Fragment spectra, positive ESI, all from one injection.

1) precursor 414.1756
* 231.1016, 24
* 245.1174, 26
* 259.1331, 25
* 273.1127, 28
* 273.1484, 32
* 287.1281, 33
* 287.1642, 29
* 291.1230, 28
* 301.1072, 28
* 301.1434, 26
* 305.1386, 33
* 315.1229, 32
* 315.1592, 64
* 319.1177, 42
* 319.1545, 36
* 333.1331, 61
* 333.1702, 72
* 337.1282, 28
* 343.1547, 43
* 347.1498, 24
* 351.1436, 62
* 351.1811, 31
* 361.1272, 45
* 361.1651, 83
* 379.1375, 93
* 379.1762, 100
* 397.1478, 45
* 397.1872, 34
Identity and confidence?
Ion C19H28NO9+, likely [M+NH4]+ of C19H24O9; structure open. It comes off at 5.7 min.

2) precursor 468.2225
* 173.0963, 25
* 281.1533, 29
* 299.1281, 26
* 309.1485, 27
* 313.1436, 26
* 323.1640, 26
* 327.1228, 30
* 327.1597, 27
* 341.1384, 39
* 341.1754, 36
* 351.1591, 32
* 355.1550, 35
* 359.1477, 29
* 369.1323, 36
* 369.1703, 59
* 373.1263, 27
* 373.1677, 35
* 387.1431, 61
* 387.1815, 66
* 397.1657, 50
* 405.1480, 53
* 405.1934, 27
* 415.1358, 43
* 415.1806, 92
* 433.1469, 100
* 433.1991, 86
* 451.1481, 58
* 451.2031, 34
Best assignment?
Composition C23H34NO9+; not identified further. It comes off at 5.6 min.

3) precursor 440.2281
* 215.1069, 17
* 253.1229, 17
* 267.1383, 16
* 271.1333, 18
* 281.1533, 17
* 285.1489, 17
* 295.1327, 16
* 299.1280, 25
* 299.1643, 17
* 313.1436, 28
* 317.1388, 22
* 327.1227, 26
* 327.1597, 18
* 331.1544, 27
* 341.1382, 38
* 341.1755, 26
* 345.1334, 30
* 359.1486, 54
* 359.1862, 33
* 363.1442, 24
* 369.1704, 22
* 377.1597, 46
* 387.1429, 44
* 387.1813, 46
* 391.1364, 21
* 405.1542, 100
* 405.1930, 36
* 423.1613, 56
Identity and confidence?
Ion C22H34NO8+, likely [M+NH4]+ of C22H30O8; structure open. It comes off at 5.8 min.

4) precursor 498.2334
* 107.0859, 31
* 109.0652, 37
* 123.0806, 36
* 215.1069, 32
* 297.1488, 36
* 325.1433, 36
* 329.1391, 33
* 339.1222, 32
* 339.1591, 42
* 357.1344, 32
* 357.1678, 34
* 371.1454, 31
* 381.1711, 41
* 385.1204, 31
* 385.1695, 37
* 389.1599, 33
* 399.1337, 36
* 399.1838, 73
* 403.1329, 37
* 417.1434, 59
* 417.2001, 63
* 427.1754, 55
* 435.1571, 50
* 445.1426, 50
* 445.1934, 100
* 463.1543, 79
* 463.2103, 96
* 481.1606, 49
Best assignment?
Composition C24H36NO10+; not identified further. It comes off at 5.6 min.

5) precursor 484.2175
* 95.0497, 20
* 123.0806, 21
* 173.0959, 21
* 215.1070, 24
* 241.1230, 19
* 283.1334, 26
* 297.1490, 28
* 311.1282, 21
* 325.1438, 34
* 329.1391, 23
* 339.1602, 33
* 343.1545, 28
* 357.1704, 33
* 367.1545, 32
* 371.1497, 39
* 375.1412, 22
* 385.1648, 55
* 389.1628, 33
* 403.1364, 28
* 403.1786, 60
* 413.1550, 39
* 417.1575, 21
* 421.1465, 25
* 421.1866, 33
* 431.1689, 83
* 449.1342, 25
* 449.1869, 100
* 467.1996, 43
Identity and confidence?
Ion C23H34NO10+, likely [M+NH4]+ of C23H30O10; structure open. It comes off at 5.6 min.

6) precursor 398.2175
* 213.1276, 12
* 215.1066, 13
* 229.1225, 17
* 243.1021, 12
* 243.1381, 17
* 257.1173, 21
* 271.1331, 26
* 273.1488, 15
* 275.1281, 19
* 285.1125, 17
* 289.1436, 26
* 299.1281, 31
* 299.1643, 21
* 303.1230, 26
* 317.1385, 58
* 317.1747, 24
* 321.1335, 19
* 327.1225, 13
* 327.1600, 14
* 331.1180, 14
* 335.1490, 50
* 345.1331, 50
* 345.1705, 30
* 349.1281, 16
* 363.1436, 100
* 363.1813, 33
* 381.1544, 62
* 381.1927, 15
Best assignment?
Ion C20H32NO7+, likely [M+NH4]+ of C20H28O7; structure open. This scan alone may not settle the call. It comes off at 5.7 min.
Assigned peaks: 213.1276 C15H17O+ | 215.1066 C14H15O2+ | 271.1331 C17H19O3+ | 273.1488 C17H21O3+ | 285.1125 C17H17O4+ | 289.1436 C17H21O4+ | 299.1281 C18H19O4+ loss of C2H13NO3 | 299.1643 C19H23O3+ loss of CH9NO4 | 303.1230 C17H19O5+ loss of C3H13NO2 | 317.1385 C18H21O5+ loss of C2H11NO2 | 317.1747 C19H25O4+ loss of CH7NO3 | 321.1335 C17H21O6+ loss of C3H11NO | 327.1600 C20H23O4+ loss of H9NO3 | 335.1490 C18H23O6+ loss of C2H9NO | 345.1705 C20H25O5+ loss of 2 H2O + NH3 | 363.1813 C20H27O6+ loss of H2O + NH3 | 381.1927 C20H29O7+ loss of NH3

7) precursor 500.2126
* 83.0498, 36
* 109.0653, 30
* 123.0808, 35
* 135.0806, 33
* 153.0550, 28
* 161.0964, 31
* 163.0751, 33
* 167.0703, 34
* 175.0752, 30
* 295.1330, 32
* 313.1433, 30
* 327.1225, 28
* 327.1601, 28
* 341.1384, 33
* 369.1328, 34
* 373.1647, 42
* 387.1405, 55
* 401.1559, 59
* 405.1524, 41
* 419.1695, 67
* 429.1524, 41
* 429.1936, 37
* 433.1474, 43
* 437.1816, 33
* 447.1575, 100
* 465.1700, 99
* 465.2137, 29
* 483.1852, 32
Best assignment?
Composition C23H34NO11+; not identified further. This scan alone may not settle the call. It comes off at 5.8 min.

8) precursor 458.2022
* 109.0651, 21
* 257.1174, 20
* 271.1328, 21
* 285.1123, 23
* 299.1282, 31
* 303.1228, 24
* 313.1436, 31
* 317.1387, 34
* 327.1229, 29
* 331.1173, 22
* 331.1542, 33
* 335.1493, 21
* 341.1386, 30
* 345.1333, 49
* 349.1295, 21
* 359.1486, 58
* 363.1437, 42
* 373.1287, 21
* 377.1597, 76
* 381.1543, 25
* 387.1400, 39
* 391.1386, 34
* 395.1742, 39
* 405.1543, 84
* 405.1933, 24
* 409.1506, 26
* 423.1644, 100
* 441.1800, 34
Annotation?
Ion C21H32NO10+, likely [M+NH4]+ of C21H28O10; structure open. It comes off at 5.5 min.
Assigned peaks: 109.0651 C7H9O+ | 299.1282 C18H19O4+ | 313.1436 C19H21O4+ | 317.1387 C18H21O5+ | 327.1229 C19H19O5+ | 331.1542 C19H23O5+ | 335.1493 C18H23O6+ | 341.1386 C20H21O5+ | 345.1333 C19H21O6+ | 349.1295 C18H21O7+ | 363.1437 C19H23O7+ loss of C2H9NO3 | 373.1287 C20H21O7+ loss of CH11NO3 | 377.1597 C20H25O7+ loss of CH7NO3 | 381.1543 C19H25O8+ loss of C2H7NO2 | 405.1543 C21H25O8+ loss of 2 H2O + NH3 | 409.1506 C20H25O9+ loss of CH7NO

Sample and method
Source given for the study: environmental samples
MS platform: Q Exactive
Preparation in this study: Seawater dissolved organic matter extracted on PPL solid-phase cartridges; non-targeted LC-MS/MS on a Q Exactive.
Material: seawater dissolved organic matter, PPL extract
Extract: PPL solid-phase extraction
Setting: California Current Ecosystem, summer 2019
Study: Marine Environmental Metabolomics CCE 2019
